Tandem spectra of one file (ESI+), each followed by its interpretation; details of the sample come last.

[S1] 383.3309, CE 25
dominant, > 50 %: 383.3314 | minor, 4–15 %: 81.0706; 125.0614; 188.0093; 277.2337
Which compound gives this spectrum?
Best ion formula, uncertain: C27H43O+. A better scan would help confirm this. Retention 8.0 min.

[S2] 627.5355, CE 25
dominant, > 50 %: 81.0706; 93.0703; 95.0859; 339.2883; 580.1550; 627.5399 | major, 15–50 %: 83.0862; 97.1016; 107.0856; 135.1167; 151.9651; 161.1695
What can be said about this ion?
Best ion formula, uncertain: C41H71O4+. Retention 8.0 min.
Peak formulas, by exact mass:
- 627.5399 C41H71O4+ (precursor)
- 135.1167 C10H15+
- 107.0856 C8H11+
- 97.1016 C7H13+
- 95.0859 C7H11+
- 93.0703 C7H9+
- 83.0862 C6H11+
- 81.0706 C6H9+

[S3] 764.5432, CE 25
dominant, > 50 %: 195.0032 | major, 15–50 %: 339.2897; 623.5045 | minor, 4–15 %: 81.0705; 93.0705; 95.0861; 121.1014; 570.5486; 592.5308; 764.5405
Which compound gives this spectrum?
Best ion formula, uncertain: C40H79NO10P+. The call may need more than this one scan. Some main peaks are unassigned, so the spectrum may be mixed. The spectrum may be mixed. Retention 8.0 min.

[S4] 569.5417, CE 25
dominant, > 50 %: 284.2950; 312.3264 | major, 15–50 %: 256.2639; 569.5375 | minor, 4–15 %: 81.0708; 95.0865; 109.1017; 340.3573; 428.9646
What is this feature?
By mass alone: 109.1017 C8H13+, 95.0865 C7H11+. Retention 8.0 min.

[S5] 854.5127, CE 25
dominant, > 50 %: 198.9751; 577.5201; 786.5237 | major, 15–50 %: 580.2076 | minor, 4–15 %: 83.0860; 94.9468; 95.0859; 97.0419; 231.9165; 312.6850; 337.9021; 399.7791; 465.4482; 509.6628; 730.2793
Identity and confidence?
By mass alone: 95.0859 C7H11+, 83.0860 C6H11+. Retention 8.0 min.

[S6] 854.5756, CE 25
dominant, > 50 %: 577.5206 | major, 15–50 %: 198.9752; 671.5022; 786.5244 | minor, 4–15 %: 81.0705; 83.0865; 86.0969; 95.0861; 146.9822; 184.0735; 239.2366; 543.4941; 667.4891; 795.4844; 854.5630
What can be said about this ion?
Probably PI 34:1, C43H81O13P, as [M+NH4]+. This ion alone may not settle the call. Retention 8.1 min.
Peak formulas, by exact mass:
- 671.5022 C38H72O7P+
- 577.5206 C37H69O4+
- 543.4941 C33H68O3P+
- 184.0735 C5H15NO4P+
- 95.0861 C7H11+
- 83.0865 C6H11+
- 81.0705 C6H9+

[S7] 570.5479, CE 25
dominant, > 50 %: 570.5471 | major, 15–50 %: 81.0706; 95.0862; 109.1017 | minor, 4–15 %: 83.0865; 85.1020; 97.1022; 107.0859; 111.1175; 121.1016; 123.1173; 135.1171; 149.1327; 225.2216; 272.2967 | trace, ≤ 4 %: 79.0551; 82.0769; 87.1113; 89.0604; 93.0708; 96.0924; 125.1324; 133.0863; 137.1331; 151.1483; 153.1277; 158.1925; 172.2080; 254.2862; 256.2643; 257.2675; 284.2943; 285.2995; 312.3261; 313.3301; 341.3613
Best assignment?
Ranked ion formulas (unconfirmed): C35H72NO4+, score 0.50. If C35H72NO4+: main product ions: 272.2967 C17H38NO+, 256.2643 C16H34NO+, 254.2862 C17H36N+, 225.2216 C15H29O+, 153.1277 C10H17O+, 151.1483 C11H19+, 149.1327 C11H17+, 137.1331 C10H17+, 135.1171 C10H15+, 125.1324 C9H17+, 123.1173 C9H15+, 121.1016 C9H13+, 111.1175 C8H15+, 109.1017 C8H13+, 107.0859 C8H11+, 97.1022 C7H13+, 95.0862 C7H11+, 93.0708 C7H9+, 85.1020 C6H13+, 83.0865 C6H11+, 81.0706 C6H9+, 79.0551 C6H7+. Retention 8.1 min.

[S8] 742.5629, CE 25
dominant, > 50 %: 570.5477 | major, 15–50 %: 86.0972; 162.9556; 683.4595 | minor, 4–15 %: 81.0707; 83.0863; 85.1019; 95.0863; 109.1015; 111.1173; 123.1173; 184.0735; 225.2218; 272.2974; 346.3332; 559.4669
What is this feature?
By mass alone: 109.1015 C8H13+, 95.0863 C7H11+, 86.0972 C5H12N+, 83.0863 C6H11+, 81.0707 C6H9+. Retention 8.1 min.

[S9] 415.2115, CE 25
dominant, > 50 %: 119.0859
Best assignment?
Best ion formula, uncertain: C24H31O6+. Retention 8.1 min.
Candidates, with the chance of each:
- Schizandrin, COc1cc2c(c(OC)c1OC)-c1c(cc(OC)c(OC)c1OC)CC(C)(O)C(C)C2 as [M+H-H2O]+: 0.30
- CCc1ccc(C2OC3COC(c4ccc(CC)cc4)OC3C(C(O)CO)O2)cc1 as [M+H]+: 0.03
- not listed: 0.67
Peak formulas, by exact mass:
- 119.0859 C9H11+

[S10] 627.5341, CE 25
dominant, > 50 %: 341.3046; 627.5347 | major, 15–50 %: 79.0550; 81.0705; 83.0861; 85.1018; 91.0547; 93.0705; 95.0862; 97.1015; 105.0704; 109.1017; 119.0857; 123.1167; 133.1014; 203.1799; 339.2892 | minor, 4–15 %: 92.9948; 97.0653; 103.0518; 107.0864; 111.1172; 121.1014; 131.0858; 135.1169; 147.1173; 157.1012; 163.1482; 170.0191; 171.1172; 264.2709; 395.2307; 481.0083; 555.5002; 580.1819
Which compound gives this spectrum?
The ion is C41H71O4+. Likely class: Glycerolipids. Retention 8.1 min.
Peak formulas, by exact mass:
- 627.5347 C41H71O4+ (precursor)
- 203.1799 C15H23+
- 171.1172 C13H15+
- 163.1482 C12H19+
- 157.1012 C12H13+
- 147.1173 C11H15+
- 135.1169 C10H15+
- 133.1014 C10H13+
- 131.0858 C10H11+
- 123.1167 C9H15+
- 121.1014 C9H13+
- 119.0857 C9H11+
- 111.1172 C8H15+
- 109.1017 C8H13+
- 107.0864 C8H11+
- 105.0704 C8H9+
- 97.1015 C7H13+
- 97.0653 C6H9O+
- 95.0862 C7H11+
- 93.0705 C7H9+
- 91.0547 C7H7+
- 85.1018 C6H13+
- 83.0861 C6H11+
- 81.0705 C6H9+
- 79.0550 C6H7+

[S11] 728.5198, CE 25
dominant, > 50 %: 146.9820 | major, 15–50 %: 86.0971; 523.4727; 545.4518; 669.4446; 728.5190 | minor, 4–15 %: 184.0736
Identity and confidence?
C38H76NNaO8P+; most likely C38H76NO8P as [M+Na]+. No structure assigned. Likely class: Glycerophospholipids. Retention 8.2 min.
Peak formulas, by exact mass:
- 728.5190 C38H76NNaO8P+ (precursor)
- 523.4727 C31H64NaO4+
- 146.9820 C2H5NaO4P+
- 86.0971 C5H12N+

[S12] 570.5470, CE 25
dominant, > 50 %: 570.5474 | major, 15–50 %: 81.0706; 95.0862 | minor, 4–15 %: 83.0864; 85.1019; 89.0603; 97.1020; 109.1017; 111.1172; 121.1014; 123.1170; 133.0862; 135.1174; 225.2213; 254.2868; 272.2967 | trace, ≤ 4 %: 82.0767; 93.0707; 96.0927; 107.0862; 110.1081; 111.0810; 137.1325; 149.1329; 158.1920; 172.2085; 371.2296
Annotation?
By mass alone: 149.1329 C11H17+, 135.1174 C10H15+, 133.0862 C6H13O3+, 123.1170 C9H15+, 121.1014 C9H13+, 111.1172 C8H15+, 111.0810 C7H11O+, 109.1017 C8H13+, 107.0862 C8H11+, 97.1020 C7H13+, 95.0862 C7H11+, 93.0707 C7H9+, 89.0603 C4H9O2+, 85.1019 C6H13+, 83.0864 C6H11+, 81.0706 C6H9+. Often a marker: 133.0862 (polyethylene glycol unit), 89.0603 (polyethylene glycol unit); isomers are possible. Retention 8.2 min.

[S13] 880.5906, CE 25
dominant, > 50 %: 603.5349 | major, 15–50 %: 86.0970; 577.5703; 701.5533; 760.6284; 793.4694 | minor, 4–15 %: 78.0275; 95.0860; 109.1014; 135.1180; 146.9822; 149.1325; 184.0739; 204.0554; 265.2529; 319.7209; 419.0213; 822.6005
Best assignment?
The ion is C45H87NO13P+. Retention 8.3 min.

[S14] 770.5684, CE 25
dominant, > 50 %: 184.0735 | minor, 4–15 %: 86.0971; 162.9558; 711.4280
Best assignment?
Best ion formula, uncertain: C43H81NO8P+. Retention 8.3 min.
Peak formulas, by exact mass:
- 184.0735 C5H15NO4P+
- 86.0971 C5H12N+

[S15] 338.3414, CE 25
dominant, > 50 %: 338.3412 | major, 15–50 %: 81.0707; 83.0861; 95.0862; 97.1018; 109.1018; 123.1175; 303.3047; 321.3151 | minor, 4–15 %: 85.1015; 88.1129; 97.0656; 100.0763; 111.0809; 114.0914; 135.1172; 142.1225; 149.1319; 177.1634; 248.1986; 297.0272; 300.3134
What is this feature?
Mass differences fit NH3 to 321.3151, H2O + NH3 to 303.3047. By mass alone: 135.1172 C10H15+, 123.1175 C9H15+, 111.0809 C7H11O+, 109.1018 C8H13+, 100.0763 C5H10NO+, 97.1018 C7H13+, 97.0656 C6H9O+, 95.0862 C7H11+, 88.1129 C5H14N+, 85.1015 C6H13+, 83.0861 C6H11+, 81.0707 C6H9+. Retention 8.3 min.

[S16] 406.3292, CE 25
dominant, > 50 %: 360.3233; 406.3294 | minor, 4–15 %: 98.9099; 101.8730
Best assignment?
Best ion formula, uncertain: C23H45NNaO3+. A better scan would help confirm this. Retention 8.3 min.

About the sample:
Organism: Homo sapiens
Acquired on: Thermo Q Exactive Orbitrap
Sample: blank or medium control
Sample metadata: method: positive ion mode; genotype: control shRNA (shNC); medium: DMEM with 10% fetal bovine serum; extract: methanol-chloroform lipid extraction; strain: RCC4; material: renal cancer cells
Study: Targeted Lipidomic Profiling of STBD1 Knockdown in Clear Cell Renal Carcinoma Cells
